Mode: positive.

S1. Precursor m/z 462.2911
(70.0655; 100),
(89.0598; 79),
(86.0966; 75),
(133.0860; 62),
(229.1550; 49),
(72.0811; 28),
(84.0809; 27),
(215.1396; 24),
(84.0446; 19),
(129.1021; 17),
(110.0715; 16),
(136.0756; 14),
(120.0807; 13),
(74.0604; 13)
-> Low-mass fragments fit 133.0860 C6H13O3+, 120.0807 C8H10N+, 89.0598 C4H9O2+, 86.0966 C5H12N+, 84.0809 C5H10N+, 84.0446 C4H6NO+, 74.0604 C3H8NO+, 72.0811 C4H10N+, 70.0655 C4H8N+. No confident formula. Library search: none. RT 150 s.

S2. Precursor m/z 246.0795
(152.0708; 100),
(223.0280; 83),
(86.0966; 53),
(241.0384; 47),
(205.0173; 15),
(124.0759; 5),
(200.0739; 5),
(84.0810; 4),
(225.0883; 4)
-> Low-mass fragments fit 152.0708 C8H10NO2+, 124.0759 C7H10NO+, 86.0966 C5H12N+. No confident formula. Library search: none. RT 153 s.

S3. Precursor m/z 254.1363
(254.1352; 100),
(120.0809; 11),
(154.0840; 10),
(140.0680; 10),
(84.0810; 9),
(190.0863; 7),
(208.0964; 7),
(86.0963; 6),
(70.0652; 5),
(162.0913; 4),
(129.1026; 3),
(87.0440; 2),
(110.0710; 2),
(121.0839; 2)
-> Best ion formula, uncertain: C11H21NNaO4+. (p = 0.53). RT 154 s.
Assigned peaks: 254.1352 = C11H21NNaO4+ (precursor); 162.0913 = C10H12NO+ loss of CH9NaO3; 154.0840 = C6H13NNaO2+ loss of C5H8O2; 140.0680 = C5H11NNaO2+ loss of C6H10O2; 120.0809 = C8H10N+ loss of C3H11NaO4; 87.0440 = C4H7O2+ loss of C7H14NNaO2; 86.0963 = C5H12N+ loss of C6H9NaO4; 84.0810 = C5H10N+ loss of C6H11NaO4; 70.0652 = C4H8N+ loss of C7H13NaO4

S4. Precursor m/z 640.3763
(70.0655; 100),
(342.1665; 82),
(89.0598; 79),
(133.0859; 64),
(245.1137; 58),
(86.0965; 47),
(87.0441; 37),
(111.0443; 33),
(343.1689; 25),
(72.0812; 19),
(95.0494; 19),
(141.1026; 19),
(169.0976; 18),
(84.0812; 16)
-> Low-mass fragments fit 141.1026 C7H13N2O+, 133.0859 C6H13O3+, 111.0443 C6H7O2+, 95.0494 C6H7O+, 89.0598 C4H9O2+, 87.0441 C4H7O2+, 86.0965 C5H12N+, 84.0812 C5H10N+, 72.0812 C4H10N+, 70.0655 C4H8N+. No confident formula. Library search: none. RT 155 s.

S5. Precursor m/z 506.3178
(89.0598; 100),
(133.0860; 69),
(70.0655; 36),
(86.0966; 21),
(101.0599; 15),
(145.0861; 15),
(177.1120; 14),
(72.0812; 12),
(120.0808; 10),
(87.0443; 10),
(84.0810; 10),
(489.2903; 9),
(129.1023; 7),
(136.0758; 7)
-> Best ion formula, uncertain: C21H48NO12+. (p = 0.68). RT 158 s.
Assigned peaks: 489.2903 = C21H45O12+ loss of NH3; 177.1120 = C8H17O4+; 145.0861 = C7H13O3+; 133.0860 = C6H13O3+; 101.0599 = C5H9O2+; 89.0598 = C4H9O2+; 87.0443 = C4H7O2+

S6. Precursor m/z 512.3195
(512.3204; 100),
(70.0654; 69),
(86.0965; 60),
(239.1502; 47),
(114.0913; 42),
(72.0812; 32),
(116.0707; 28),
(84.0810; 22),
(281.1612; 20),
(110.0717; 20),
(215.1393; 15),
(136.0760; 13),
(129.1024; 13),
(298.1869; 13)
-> Ion C23H42N7O6+, likely [M+H]+ of C23H41N7O6; structure open. (p = 0.77). RT 159 s.
Assigned peaks: 512.3204 = C23H42N7O6+ (precursor); 298.1869 = C13H24N5O3+; 281.1612 = C13H21N4O3+; 215.1393 = C10H19N2O3+; 136.0760 = C8H10NO+; 129.1024 = C6H13N2O+; 116.0707 = C5H10NO2+; 114.0913 = C6H12NO+; 110.0717 = C5H8N3+; 86.0965 = C5H12N+; 84.0810 = C5H10N+; 72.0812 = C4H10N+; 70.0654 = C4H8N+

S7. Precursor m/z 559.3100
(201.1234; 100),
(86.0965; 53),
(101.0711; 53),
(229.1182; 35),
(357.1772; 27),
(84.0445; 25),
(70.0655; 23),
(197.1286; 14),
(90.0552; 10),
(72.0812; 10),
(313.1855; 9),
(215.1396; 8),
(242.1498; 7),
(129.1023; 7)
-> Ion C24H43N6O9+, likely [M+H]+ of C24H42N6O9; structure open. (p = 0.81). RT 160 s.
Ranked candidates for C24H42N6O9 [M+H]+: 10% CC(C)CC(NC(=O)C(N)CC(=O)O)C(=O)NC(CCC(N)=O)C(=O)NC(CC(C)C)C(=O)NC(C)C(=O)O (in silico); 90% something else
Assigned peaks: 357.1772 = C15H25N4O6+; 313.1855 = C13H29O8+; 242.1498 = C11H20N3O3+; 229.1182 = C10H17N2O4+; 215.1396 = C10H19N2O3+; 201.1234 = C9H17N2O3+; 197.1286 = C10H17N2O2+; 129.1023 = C6H13N2O+; 101.0711 = C4H9N2O+; 90.0552 = C3H8NO2+; 86.0965 = C5H12N+; 84.0445 = C4H6NO+; 72.0812 = C4H10N+; 70.0655 = C4H8N+

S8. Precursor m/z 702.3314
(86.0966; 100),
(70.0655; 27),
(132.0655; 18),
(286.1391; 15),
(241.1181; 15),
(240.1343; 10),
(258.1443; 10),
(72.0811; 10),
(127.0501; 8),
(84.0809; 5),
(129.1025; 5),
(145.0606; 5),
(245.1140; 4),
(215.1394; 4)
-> Low-mass fragments fit 132.0655 C5H10NO3+, 127.0501 C5H7N2O2+, 86.0966 C5H12N+, 72.0811 C4H10N+, 70.0655 C4H8N+. No confident formula. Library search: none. RT 160 s.

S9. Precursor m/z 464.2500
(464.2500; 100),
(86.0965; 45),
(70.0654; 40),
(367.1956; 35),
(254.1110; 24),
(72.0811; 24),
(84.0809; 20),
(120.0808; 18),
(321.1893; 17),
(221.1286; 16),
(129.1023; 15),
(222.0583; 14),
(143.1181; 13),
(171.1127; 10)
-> Ion C20H35N5NaO6+, likely [M+Na]+ of C20H35N5O6; structure open. A better scan would help confirm this. (p = 0.83). RT 161 s.
Assigned peaks: 464.2500 = C20H35N5NaO6+ (precursor); 367.1956 = C15H28N4NaO5+ loss of C5H7NO; 321.1893 = C14H26N4NaO3+ loss of C6H9NO3; 254.1110 = C9H17N3NaO4+; 221.1286 = C12H17N2O2+; 171.1127 = C8H15N2O2+; 143.1181 = C7H15N2O+; 129.1023 = C6H13N2O+; 120.0808 = C8H10N+; 86.0965 = C5H12N+; 84.0809 = C5H10N+; 72.0811 = C4H10N+; 70.0654 = C4H8N+

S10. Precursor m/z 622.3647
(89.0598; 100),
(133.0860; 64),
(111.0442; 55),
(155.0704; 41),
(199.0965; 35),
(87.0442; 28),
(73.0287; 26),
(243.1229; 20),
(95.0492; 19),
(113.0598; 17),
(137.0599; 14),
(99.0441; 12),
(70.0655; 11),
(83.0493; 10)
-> Low-mass fragments fit 155.0704 C8H11O3+, 133.0860 C6H13O3+, 113.0598 C6H9O2+, 111.0442 C6H7O2+, 99.0441 C5H7O2+, 95.0492 C6H7O+, 89.0598 C4H9O2+, 87.0442 C4H7O2+, 83.0493 C5H7O+, 73.0287 C3H5O2+, 70.0655 C4H8N+. Tentative formulas, best first: C26H56NO15+ (100% of fragment height). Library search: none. RT 161 s.

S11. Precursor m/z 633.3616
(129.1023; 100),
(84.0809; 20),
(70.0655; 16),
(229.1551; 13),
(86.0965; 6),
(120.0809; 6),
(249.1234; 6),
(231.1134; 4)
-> Best ion formula, uncertain: C31H49N6O8+. This spectrum alone may not be enough to confirm it. (p = 0.67). RT 162 s.
Assigned peaks: 249.1234 = C13H17N2O3+; 231.1134 = C13H15N2O2+; 229.1551 = C11H21N2O3+; 129.1023 = C6H13N2O+; 120.0809 = C8H10N+; 86.0965 = C5H12N+; 84.0809 = C5H10N+; 70.0655 = C4H8N+

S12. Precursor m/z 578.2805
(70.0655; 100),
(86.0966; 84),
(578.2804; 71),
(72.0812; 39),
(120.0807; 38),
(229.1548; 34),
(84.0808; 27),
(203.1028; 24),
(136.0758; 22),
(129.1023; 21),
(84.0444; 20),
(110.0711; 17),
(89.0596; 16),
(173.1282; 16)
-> Low-mass fragments fit 136.0758 C8H10NO+, 129.1023 C6H13N2O+, 120.0807 C8H10N+, 110.0711 C5H8N3+, 89.0596 C4H9O2+, 86.0966 C5H12N+, 84.0808 C5H10N+, 84.0444 C4H6NO+, 72.0812 C4H10N+, 70.0655 C4H8N+. No confident formula. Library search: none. RT 162 s.

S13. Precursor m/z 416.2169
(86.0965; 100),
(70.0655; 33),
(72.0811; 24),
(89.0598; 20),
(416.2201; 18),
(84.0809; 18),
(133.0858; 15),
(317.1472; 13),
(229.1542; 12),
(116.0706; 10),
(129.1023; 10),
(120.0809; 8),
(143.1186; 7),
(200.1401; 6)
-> Low-mass fragments fit 143.1186 C7H15N2O+, 129.1023 C6H13N2O+, 120.0809 C8H10N+, 116.0706 C5H10NO2+, 89.0598 C4H9O2+, 86.0965 C5H12N+, 84.0809 C5H10N+, 72.0811 C4H10N+, 70.0655 C4H8N+. No confident formula. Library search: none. RT 162 s.

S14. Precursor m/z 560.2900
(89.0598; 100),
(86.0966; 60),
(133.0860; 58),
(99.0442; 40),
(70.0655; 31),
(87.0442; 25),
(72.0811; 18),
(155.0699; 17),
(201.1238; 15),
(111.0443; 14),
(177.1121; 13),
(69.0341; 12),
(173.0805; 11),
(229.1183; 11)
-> Low-mass fragments fit 133.0860 C6H13O3+, 111.0443 C6H7O2+, 99.0442 C5H7O2+, 89.0598 C4H9O2+, 87.0442 C4H7O2+, 86.0966 C5H12N+, 72.0811 C4H10N+, 70.0655 C4H8N+, 69.0341 C4H5O+. No confident formula. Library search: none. RT 162 s.

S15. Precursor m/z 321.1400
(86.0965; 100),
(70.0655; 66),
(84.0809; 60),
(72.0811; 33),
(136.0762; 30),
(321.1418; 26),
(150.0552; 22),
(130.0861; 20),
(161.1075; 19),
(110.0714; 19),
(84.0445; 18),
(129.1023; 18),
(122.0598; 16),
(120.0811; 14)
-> Low-mass fragments fit 161.1075 C10H13N2+, 136.0762 C8H10NO+, 129.1023 C6H13N2O+, 120.0811 C8H10N+, 110.0714 C5H8N3+, 86.0965 C5H12N+, 84.0809 C5H10N+, 84.0445 C4H6NO+, 72.0811 C4H10N+, 70.0655 C4H8N+. Tentative formulas, best first: C11H21N4O7+ (94% of fragment height). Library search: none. RT 163 s.

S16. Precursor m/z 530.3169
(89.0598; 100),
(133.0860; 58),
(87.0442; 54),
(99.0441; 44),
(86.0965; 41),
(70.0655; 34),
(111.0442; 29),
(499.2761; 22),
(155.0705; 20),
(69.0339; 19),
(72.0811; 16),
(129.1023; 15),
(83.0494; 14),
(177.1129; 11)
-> Best ion formula, uncertain: C23H48NO12+. (p = 0.74). RT 163 s.
Assigned peaks: 499.2761 = C22H43O12+ loss of CH5N; 177.1129 = C8H17O4+; 155.0705 = C8H11O3+; 133.0860 = C6H13O3+; 111.0442 = C6H7O2+; 99.0441 = C5H7O2+; 89.0598 = C4H9O2+; 87.0442 = C4H7O2+; 83.0494 = C5H7O+; 69.0339 = C4H5O+

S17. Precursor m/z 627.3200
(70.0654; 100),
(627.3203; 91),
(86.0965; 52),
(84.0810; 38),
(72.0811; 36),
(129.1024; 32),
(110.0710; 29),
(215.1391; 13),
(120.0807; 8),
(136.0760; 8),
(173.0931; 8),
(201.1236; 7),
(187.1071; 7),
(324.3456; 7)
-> Low-mass fragments fit 136.0760 C8H10NO+, 129.1024 C6H13N2O+, 120.0807 C8H10N+, 110.0710 C5H8N3+, 86.0965 C5H12N+, 84.0810 C5H10N+, 72.0811 C4H10N+, 70.0654 C4H8N+. No confident formula. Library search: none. RT 163 s.

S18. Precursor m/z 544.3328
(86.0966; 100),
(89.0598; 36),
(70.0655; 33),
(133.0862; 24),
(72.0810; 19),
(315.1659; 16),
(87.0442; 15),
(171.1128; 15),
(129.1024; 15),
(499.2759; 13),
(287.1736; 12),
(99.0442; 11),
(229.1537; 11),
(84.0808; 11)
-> Best ion formula, uncertain: C24H50NO12+. A better scan would help confirm this. (p = 0.73). RT 164 s.
Assigned peaks: 499.2759 = C22H43O12+ loss of C2H7N; 315.1659 = C12H27O9+; 133.0862 = C6H13O3+; 99.0442 = C5H7O2+; 89.0598 = C4H9O2+; 87.0442 = C4H7O2+

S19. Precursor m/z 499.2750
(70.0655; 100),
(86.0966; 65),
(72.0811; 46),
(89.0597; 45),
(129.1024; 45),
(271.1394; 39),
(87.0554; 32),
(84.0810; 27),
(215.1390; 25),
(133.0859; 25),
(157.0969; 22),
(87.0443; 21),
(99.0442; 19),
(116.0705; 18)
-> Low-mass fragments fit 133.0859 C6H13O3+, 129.1024 C6H13N2O+, 116.0705 C5H10NO2+, 99.0442 C5H7O2+, 89.0597 C4H9O2+, 87.0554 C3H7N2O+, 87.0443 C4H7O2+, 86.0966 C5H12N+, 84.0810 C5H10N+, 72.0811 C4H10N+, 70.0655 C4H8N+. No confident formula. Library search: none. RT 164 s.

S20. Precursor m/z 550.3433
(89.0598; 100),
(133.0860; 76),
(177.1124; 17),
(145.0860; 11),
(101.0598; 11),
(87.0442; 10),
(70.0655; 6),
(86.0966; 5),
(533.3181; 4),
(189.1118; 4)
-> Tentatively OCCOCCOCCOCC(COCCOCCO)(COCCOCCO)COCCOCCO or a related isomer (C23H48O13, [M+NH4]+). (p = 0.51). RT 165 s.
Assigned peaks: 533.3181 = C23H49O13+ loss of NH3; 189.1118 = C9H17O4+; 177.1124 = C8H17O4+; 145.0860 = C7H13O3+; 133.0860 = C6H13O3+; 101.0598 = C5H9O2+; 89.0598 = C4H9O2+; 87.0442 = C4H7O2+

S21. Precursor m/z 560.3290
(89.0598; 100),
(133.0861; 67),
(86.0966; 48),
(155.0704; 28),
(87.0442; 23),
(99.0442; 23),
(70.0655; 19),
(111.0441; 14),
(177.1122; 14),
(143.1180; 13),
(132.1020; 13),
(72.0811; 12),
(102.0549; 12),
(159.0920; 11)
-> Best ion formula, uncertain: C24H50NO13+. A better scan would help confirm this. (p = 0.68). RT 165 s.
Assigned peaks: 177.1122 = C8H17O4+; 155.0704 = C8H11O3+; 133.0861 = C6H13O3+; 111.0441 = C6H7O2+; 99.0442 = C5H7O2+; 89.0598 = C4H9O2+; 87.0442 = C4H7O2+

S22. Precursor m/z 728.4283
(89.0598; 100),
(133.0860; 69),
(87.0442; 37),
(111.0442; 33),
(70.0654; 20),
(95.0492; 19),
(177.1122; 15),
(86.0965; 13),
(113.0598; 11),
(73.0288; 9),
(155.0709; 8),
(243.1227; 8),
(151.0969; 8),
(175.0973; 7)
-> Low-mass fragments fit 155.0709 C8H11O3+, 133.0860 C6H13O3+, 113.0598 C6H9O2+, 111.0442 C6H7O2+, 95.0492 C6H7O+, 89.0598 C4H9O2+, 87.0442 C4H7O2+, 86.0965 C5H12N+, 73.0288 C3H5O2+, 70.0654 C4H8N+. No confident formula. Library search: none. RT 166 s.

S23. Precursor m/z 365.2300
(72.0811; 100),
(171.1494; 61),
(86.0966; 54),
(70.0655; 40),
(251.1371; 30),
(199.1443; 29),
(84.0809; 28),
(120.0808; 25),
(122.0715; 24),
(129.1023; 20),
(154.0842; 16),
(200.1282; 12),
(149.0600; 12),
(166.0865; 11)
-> Low-mass fragments fit 171.1494 C9H19N2O+, 129.1023 C6H13N2O+, 120.0808 C8H10N+, 86.0966 C5H12N+, 84.0809 C5H10N+, 72.0811 C4H10N+, 70.0655 C4H8N+. No confident formula. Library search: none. RT 166 s.

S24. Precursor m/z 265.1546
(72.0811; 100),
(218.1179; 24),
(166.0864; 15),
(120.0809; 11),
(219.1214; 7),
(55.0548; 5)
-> Likely Valylphenylalanine, CC(C)C(N)C(=O)NC(Cc1ccccc1)C(=O)O or a close isomer (C14H20N2O3, [M+H]+). (p = 0.75). RT 166 s.
Ranked candidates for C14H20N2O3 [M+H]+: 75% Valylphenylalanine, CC(C)C(N)C(=O)NC(Cc1ccccc1)C(=O)O; 25% something else
Assigned peaks: 218.1179 = C13H16NO2+ loss of CH5NO; 166.0864 = C9H12NO2+ loss of C5H9NO; 120.0809 = C8H10N+ loss of C6H11NO3; 72.0811 = C4H10N+ loss of C10H11NO3; 55.0548 = C4H7+

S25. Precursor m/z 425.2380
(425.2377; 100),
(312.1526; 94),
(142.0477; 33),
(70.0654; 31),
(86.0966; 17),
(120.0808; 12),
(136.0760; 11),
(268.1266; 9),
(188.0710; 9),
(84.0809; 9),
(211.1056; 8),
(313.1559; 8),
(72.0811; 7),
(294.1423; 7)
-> Best ion formula, uncertain: C18H34N4NaO6+. (p = 0.51). RT 168 s.
Assigned peaks: 425.2377 = C18H34N4NaO6+ (precursor); 312.1526 = C12H23N3NaO5+ loss of C6H11NO; 294.1423 = C12H21N3NaO4+ loss of C6H13NO2; 268.1266 = C10H19N3NaO4+ loss of C8H15NO2; 211.1056 = C8H16N2NaO3+; 188.0710 = C11H10NO2+; 142.0477 = C4H9NNaO3+; 136.0760 = C8H10NO+; 120.0808 = C8H10N+; 86.0966 = C5H12N+; 84.0809 = C5H10N+; 72.0811 = C4H10N+; 70.0654 = C4H8N+

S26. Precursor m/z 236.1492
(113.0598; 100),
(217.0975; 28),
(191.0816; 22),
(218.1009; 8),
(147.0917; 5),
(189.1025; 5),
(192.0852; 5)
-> Best ion formula, uncertain: C10H22NO5+. (p = 0.66). RT 169 s.
Ranked candidates for C10H18O5 [M+NH4]+: 38% 2-[2-(2-hydroxyethoxy)ethoxy]ethyl 2-methylprop-2-enoate, C=C(C)C(=O)OCCOCCOCCO; 62% something else
Assigned peaks: 113.0598 = C6H9O2+ loss of C4H13NO3

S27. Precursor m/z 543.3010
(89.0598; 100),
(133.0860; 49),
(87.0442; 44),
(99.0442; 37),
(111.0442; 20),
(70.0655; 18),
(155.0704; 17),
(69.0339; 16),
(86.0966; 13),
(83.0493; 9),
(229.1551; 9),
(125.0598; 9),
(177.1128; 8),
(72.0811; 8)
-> Low-mass fragments fit 155.0704 C8H11O3+, 133.0860 C6H13O3+, 125.0598 C7H9O2+, 111.0442 C6H7O2+, 99.0442 C5H7O2+, 89.0598 C4H9O2+, 87.0442 C4H7O2+, 86.0966 C5H12N+, 83.0493 C5H7O+, 72.0811 C4H10N+, 70.0655 C4H8N+, 69.0339 C4H5O+. No confident formula. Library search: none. RT 170 s.

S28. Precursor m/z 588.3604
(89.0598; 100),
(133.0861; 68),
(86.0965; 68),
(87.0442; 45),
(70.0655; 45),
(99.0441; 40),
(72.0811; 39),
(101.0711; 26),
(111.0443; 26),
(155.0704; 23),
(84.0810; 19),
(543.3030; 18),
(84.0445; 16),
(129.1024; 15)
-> Losses from the precursor: C2H7N to 543.3030. Low-mass fragments fit 155.0704 C8H11O3+, 133.0861 C6H13O3+, 129.1024 C6H13N2O+, 111.0443 C6H7O2+, 101.0711 C4H9N2O+, 99.0441 C5H7O2+, 89.0598 C4H9O2+, 87.0442 C4H7O2+, 86.0965 C5H12N+, 84.0810 C5H10N+, 84.0445 C4H6NO+, 72.0811 C4H10N+, 70.0655 C4H8N+. Tentative formulas, best first: C27H50N5O9+ (100% of fragment height). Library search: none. RT 170 s.

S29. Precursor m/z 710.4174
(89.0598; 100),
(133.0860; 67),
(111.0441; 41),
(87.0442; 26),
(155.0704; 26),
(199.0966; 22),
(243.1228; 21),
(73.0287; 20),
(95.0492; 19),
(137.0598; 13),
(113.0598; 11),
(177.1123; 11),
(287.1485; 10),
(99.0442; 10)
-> Low-mass fragments fit 155.0704 C8H11O3+, 133.0860 C6H13O3+, 113.0598 C6H9O2+, 111.0441 C6H7O2+, 99.0442 C5H7O2+, 95.0492 C6H7O+, 89.0598 C4H9O2+, 87.0442 C4H7O2+, 73.0287 C3H5O2+. Tentative formulas, best first: C30H64NO17+ (100% of fragment height). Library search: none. RT 172 s.

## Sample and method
Species: Homo sapiens
MS platform: Q Exactive
Preparation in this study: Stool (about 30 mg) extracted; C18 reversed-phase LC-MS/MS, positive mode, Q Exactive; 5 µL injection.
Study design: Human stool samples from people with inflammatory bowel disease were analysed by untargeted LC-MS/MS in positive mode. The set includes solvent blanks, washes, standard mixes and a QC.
Run details: material: feces; method: C18 reversed-phase, positive mode, Q Exactive; clinical group: inflammatory bowel disease
Dataset: SEED - Hyperbaric
Tags: stool
